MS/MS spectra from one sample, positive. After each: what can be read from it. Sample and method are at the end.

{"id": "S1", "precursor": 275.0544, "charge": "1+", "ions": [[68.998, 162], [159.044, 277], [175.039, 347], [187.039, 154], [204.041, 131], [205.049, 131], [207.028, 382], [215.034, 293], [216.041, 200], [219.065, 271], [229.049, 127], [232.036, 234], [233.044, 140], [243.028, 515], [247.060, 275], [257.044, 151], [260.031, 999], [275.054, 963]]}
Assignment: Formula: undetermined. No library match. RT = 2.3 min

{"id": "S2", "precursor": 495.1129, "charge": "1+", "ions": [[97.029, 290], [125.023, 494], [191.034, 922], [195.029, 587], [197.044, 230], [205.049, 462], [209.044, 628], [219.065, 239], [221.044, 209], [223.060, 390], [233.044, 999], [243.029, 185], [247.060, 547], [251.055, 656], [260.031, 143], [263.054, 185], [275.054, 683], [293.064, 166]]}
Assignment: Low-mass fragments fit 125.023 C6H5O3+, 97.029 C5H5O2+. Formula: undetermined. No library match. RT = 2.3 min

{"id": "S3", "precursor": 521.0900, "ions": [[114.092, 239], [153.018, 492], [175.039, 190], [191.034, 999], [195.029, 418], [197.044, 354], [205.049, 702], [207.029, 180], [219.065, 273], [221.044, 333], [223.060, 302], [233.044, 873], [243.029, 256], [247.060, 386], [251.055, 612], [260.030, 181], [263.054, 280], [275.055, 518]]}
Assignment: Low-mass fragments fit 114.092 C6H12NO+. Formula: undetermined. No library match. RT = 2.4 min

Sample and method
Source: Euphorbiaceae
Acquired on: Q-Exactive Plus
Preparation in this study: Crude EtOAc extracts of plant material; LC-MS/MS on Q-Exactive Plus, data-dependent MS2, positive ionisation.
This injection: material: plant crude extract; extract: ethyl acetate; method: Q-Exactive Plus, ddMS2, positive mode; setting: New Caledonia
Project: New Caledonian Euphorbiaceae part2
